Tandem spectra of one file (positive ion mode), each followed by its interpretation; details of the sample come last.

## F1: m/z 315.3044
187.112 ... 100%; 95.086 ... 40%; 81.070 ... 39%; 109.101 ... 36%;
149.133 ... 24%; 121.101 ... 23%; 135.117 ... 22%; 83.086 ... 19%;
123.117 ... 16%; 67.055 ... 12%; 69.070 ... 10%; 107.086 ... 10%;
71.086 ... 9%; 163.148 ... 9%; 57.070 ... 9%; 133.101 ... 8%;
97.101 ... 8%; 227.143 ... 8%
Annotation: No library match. No confident formula. Low-mass fragments fit 109.101 C8H13+, 95.086 C7H11+, 81.070 C6H9+. Observed at 0.2 min.

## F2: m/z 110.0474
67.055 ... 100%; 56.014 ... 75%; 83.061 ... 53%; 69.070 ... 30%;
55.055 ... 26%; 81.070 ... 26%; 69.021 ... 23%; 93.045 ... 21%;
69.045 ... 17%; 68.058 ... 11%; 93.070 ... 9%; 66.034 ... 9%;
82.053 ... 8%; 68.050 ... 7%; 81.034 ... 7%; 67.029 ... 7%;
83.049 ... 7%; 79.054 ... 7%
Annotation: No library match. No confident formula. Low-mass fragments fit 93.045 C5H5N2+, 69.045 C3H5N2+, 56.014 C2H2NO+. Observed at 0.4 min.

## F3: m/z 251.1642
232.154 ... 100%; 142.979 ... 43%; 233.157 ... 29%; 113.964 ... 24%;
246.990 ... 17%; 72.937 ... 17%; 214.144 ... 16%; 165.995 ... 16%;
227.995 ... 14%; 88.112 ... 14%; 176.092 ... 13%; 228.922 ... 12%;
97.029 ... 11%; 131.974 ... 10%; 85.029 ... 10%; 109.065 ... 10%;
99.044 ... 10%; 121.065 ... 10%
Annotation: Main product ions: 97.029 C5H5O2+, 85.029 C4H5O2+. Ion formula probably C15H23O3+. Much of the strong signal is not assigned to this ion. Observed at 0.5 min.

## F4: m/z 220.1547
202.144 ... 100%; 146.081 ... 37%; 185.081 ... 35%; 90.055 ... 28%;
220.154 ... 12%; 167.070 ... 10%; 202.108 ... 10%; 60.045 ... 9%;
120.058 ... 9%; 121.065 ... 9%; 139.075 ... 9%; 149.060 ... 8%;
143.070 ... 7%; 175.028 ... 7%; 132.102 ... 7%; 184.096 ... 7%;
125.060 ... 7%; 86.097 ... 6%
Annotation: Fragments: 202.144 C10H20NO3+, 146.081 C6H12NO3+, 90.055 C3H8NO2+, 60.045 C2H6NO+. [M+H]+ of C10H21NO4; best candidate, uncertain: Miglustat, CCCCN1CC(O)C(O)C(O)C1CO. Observed at 0.6 min.
Ranked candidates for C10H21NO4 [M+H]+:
- 0.58 Miglustat, CCCCN1CC(O)C(O)C(O)C1CO
- 0.08 2-(hydroxymethyl)-5-(1-hydroxypentyl)pyrrolidine-3,4-diol, CCCCC(O)C1NC(CO)C(O)C1O
- 0.05 2-butyl-6-(hydroxymethyl)piperidine-3,4,5-triol, CCCCC1NC(CO)C(O)C(O)C1O
- 0.29 not listed

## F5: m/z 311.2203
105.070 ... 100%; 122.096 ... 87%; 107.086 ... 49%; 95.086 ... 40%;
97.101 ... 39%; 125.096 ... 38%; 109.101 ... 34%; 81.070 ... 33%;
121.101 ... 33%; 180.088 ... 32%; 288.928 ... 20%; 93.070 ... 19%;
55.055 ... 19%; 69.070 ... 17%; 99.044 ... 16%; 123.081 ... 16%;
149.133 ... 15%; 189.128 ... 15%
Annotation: Ion formula probably C18H31O4+. Observed at 0.7 min.

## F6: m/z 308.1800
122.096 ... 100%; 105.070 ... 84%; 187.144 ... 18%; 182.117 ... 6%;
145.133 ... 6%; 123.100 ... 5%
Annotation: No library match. No confident formula. Low-mass fragments fit 122.096 C8H12N+, 105.070 C8H9+. Observed at 0.7 min.

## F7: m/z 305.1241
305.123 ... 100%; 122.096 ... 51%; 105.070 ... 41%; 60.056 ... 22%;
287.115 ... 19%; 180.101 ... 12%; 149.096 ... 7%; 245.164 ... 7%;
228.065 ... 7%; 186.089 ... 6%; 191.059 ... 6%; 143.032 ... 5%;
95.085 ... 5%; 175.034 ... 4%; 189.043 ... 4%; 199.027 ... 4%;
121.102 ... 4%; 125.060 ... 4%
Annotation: Ion formula probably C14H17N4O4+. Observed at 0.8 min.
Ranked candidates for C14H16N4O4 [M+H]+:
- 0.10 CC=C(C)C=C(C)C=NNc1ccc([N+](=O)[O-])cc1[N+](=O)[O-]
- 0.90 not listed

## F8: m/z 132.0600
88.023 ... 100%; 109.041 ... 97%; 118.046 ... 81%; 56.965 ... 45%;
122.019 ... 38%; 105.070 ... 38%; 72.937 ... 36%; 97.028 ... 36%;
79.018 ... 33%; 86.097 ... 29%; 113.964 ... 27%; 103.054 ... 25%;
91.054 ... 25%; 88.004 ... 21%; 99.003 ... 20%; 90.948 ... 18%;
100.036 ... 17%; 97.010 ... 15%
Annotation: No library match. No confident formula. Observed at 2.1 min.

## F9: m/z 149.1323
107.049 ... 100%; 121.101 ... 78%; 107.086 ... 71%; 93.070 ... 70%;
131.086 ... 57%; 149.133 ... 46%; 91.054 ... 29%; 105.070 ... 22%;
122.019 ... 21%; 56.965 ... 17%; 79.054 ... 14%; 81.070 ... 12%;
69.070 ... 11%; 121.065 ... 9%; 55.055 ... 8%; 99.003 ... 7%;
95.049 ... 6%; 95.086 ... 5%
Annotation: Assigned ions: 107.086 C8H11+, 93.070 C7H9+, 91.054 C7H7+. Composition C11H17+; not identified further. Observed at 2.5 min.

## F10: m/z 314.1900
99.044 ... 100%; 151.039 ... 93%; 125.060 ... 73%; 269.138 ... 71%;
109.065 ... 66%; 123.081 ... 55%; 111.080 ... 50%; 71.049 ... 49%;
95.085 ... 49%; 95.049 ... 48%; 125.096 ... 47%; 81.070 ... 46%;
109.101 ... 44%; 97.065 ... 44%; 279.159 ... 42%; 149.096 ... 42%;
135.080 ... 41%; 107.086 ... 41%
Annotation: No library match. No confident formula. Low-mass fragments fit 109.065 C7H9O+, 95.085 C7H11+, 71.049 C4H7O+. Observed at 2.7 min.

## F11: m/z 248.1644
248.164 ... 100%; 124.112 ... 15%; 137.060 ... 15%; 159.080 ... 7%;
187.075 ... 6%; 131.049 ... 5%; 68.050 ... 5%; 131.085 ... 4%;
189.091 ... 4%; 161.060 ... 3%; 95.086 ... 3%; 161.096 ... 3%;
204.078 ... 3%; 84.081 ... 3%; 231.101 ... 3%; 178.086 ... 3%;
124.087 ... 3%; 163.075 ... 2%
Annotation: Ion C15H22NO2+, likely [M+H]+ of C15H21NO2; structure open. Observed at 2.9 min.

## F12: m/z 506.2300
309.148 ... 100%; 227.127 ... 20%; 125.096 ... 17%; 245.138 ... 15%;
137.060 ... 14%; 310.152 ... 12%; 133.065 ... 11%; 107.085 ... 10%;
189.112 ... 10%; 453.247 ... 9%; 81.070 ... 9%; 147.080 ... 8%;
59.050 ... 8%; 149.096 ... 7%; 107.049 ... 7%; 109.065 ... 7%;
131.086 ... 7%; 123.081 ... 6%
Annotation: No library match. No confident formula. Low-mass fragments fit 107.085 C8H11+, 81.070 C6H9+, 59.050 C3H7O+. Observed at 3.6 min.

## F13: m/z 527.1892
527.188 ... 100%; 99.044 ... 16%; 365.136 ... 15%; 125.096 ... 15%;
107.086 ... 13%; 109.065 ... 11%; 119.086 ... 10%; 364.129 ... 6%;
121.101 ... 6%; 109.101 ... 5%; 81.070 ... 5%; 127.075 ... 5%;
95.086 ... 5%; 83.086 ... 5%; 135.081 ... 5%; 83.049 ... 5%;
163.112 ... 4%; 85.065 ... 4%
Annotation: Ion formula probably C26H32NaO10+. Observed at 3.7 min.

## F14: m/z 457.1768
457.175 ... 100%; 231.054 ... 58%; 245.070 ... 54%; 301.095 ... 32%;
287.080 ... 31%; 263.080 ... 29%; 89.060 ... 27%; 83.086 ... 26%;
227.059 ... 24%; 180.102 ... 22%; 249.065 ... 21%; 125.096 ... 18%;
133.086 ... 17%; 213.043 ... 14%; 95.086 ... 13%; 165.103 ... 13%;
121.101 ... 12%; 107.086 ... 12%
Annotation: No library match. No confident formula. Low-mass fragments fit 95.086 C7H11+, 89.060 C4H9O2+, 83.086 C6H11+. Observed at 3.7 min.

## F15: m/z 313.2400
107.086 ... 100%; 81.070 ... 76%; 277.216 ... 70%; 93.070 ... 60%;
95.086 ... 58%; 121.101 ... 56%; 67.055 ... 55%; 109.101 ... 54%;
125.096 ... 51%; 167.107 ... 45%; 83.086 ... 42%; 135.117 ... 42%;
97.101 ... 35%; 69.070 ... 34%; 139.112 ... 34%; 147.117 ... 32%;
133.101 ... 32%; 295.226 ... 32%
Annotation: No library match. No confident formula. Low-mass fragments fit 107.086 C8H11+, 93.070 C7H9+, 81.070 C6H9+. Observed at 3.7 min.

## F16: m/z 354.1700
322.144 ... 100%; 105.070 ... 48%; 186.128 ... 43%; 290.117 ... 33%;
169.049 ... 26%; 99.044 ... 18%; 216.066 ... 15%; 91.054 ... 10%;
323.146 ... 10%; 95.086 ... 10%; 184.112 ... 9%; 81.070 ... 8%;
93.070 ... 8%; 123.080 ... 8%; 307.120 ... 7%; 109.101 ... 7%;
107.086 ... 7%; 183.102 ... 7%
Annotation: Ion formula probably C21H24NO4+. Observed at 3.9 min.

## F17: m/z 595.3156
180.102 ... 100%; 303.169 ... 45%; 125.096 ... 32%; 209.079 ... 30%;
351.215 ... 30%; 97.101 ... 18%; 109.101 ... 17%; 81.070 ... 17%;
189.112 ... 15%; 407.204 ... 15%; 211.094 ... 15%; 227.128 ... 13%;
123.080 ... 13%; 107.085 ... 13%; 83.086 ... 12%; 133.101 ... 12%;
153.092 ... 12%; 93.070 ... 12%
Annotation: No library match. No confident formula. Low-mass fragments fit 109.101 C8H13+, 97.101 C7H13+, 81.070 C6H9+. Observed at 4.7 min.

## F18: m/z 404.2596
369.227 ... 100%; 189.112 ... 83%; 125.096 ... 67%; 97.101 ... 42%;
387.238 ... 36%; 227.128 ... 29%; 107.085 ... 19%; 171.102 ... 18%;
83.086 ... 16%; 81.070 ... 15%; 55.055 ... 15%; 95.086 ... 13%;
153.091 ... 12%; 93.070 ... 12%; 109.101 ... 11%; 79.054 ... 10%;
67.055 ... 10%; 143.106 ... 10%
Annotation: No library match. No confident formula. Low-mass fragments fit 107.085 C8H11+, 97.101 C7H13+, 83.086 C6H11+. Observed at 4.9 min.

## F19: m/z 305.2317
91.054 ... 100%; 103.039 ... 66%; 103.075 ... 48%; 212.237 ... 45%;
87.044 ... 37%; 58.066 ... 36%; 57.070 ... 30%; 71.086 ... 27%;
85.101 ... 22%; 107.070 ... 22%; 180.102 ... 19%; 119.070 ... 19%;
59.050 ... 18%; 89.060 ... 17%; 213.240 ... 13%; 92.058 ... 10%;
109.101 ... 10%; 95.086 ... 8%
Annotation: Ion formula probably C16H33O5+. This ion alone may not settle the call. Observed at 5.2 min.

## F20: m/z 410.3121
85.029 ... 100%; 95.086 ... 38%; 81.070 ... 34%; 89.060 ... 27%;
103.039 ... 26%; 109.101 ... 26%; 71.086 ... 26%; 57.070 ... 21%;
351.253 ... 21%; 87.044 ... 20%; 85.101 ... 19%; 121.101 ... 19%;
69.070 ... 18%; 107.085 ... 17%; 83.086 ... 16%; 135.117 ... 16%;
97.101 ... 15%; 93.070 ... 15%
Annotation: Ion C20H44NO7+, likely [M+NH4]+ of C20H40O7; structure open. A better scan would help confirm this. Observed at 5.3 min.
Ranked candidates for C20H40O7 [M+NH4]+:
- 0.19 2-[2-[2-[2-(2-decoxyethoxy)ethoxy]ethoxy]ethoxy]acetic acid, CCCCCCCCCCOCCOCCOCCOCCOCC(=O)O
- 0.81 not listed

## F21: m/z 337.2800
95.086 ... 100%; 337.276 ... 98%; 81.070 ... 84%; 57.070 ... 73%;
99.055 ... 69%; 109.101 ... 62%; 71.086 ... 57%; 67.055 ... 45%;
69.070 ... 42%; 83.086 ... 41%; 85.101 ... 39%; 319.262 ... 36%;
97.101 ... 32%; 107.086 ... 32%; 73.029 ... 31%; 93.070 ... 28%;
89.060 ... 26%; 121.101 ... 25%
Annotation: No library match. No confident formula. Low-mass fragments fit 95.086 C7H11+, 81.070 C6H9+, 57.070 C4H9+. Observed at 5.4 min.

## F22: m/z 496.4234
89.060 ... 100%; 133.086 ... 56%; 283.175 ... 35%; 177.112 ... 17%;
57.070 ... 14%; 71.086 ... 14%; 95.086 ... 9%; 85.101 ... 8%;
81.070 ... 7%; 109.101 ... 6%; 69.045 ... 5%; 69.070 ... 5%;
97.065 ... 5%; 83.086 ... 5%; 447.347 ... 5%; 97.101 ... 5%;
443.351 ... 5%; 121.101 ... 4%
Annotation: Tentatively 3,6,9,12,15,18-Hexaoxadotriacontan-1-ol, CCCCCCCCCCCCCCOCCOCCOCCOCCOCCOCCO or a related isomer (C26H54O7, [M+NH4]+). Observed at 5.7 min.
Ranked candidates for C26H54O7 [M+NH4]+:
- 0.55 3,6,9,12,15,18-Hexaoxadotriacontan-1-ol, CCCCCCCCCCCCCCOCCOCCOCCOCCOCCOCCO
- 0.45 not listed

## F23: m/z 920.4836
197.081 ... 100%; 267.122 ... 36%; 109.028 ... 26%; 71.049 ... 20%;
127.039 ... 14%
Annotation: Tentatively CC(C)C(=O)OCC1OC(OC2C(COC(=O)C(C)C)OC(OC(=O)C(C)C)C(OC(=O)C(C)C)C2OC(=O)C(C)C)C(OC(=O)C(C)C)C(OC(=O)C(C)C)C1OC(=O)C(C)C or a related isomer (C44H70O19, [M+NH4]+). Observed at 5.8 min.
Ranked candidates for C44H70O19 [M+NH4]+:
- 0.24 CC(C)C(=O)OCC1OC(OC2(COC(=O)C(C)C)OC(COC(=O)C(C)C)C(OC(=O)C(C)C)C2OC(=O)C(C)C)C(OC(=O)C(C)C)C(OC(=O)C(C)C)C1OC(=O)C(C)C
- 0.11 CC(C)C(=O)OCC1OC(OC2OC(COC(=O)C(C)C)C(OC(=O)C(C)C)C(OC(=O)C(C)C)C2OC(=O)C(C)C)C(OC(=O)C(C)C)C(OC(=O)C(C)C)C1OC(=O)C(C)C
- 0.10 CC(C)C(=O)OCC1OC(OC2C(COC(=O)C(C)C)OC(OC(=O)C(C)C)C(OC(=O)C(C)C)C2OC(=O)C(C)C)C(OC(=O)C(C)C)C(OC(=O)C(C)C)C1OC(=O)C(C)C
- 0.06 CCCC(=O)OCC1OC(OC2C(COC(=O)CCC)OC(OC(=O)CCC)C(OC(=O)CCC)C2OC(=O)CCC)C(OC(=O)CCC)C(OC(=O)CCC)C1OC(=O)CCC
- 0.06 CCCC(=O)OCC1OC(OC2(COC(=O)CCC)OC(COC(=O)CCC)C(OC(=O)CCC)C2OC(=O)CCC)C(OC(=O)CCC)C(OC(=O)CCC)C1OC(=O)CCC
- 0.43 not listed

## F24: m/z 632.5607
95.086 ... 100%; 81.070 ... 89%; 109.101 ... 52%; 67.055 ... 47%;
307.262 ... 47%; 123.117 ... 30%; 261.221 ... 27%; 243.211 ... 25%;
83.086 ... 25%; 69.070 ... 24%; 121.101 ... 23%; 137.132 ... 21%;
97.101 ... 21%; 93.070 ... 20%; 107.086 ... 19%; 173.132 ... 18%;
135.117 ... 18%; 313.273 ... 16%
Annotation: Tentatively CCCCCC=CCC=CCCCCCCCC(=O)OC(C)C(C)OC(=O)CCCCCCCC=CCC=CCCCCC or a related isomer (C40H70O4, [M+NH4]+). Observed at 5.9 min.
Ranked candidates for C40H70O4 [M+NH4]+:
- 0.04 3-octadeca-9,12-dienoyloxybutyl octadeca-9,12-dienoate, CCCCCC=CCC=CCCCCCCCC(=O)OCCC(C)OC(=O)CCCCCCCC=CCC=CCCCCC
- 0.04 CCCCCC=CCC=CCCCCCCCC(=O)OCC(CC)OC(=O)CCCCCCCC=CCC=CCCCCC
- 0.03 CCCCCC=CCC=CCCCCCCCC(=O)OC(C)C(C)OC(=O)CCCCCCCC=CCC=CCCCCC
- 0.89 not listed

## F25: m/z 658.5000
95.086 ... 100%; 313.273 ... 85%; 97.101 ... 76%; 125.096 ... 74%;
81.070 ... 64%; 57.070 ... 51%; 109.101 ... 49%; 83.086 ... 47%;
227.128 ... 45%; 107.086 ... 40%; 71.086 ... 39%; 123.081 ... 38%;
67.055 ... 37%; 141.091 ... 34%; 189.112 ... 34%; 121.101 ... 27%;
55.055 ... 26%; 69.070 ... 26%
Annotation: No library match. Candidate ion formulas, none certain: C40H68NO6+ 0.20. Low-mass fragments fit 97.101 C7H13+, 95.086 C7H11+, 81.070 C6H9+. Observed at 6.0 min.

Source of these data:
Species: Homo sapiens
Instrument: Q Exactive
This injection: material: anal region; extract: ethanol-water (9:1); clinical group: healthy; method: C18 positive ESI, Q Exactive
Study: Amerindians UrbanizationGradient
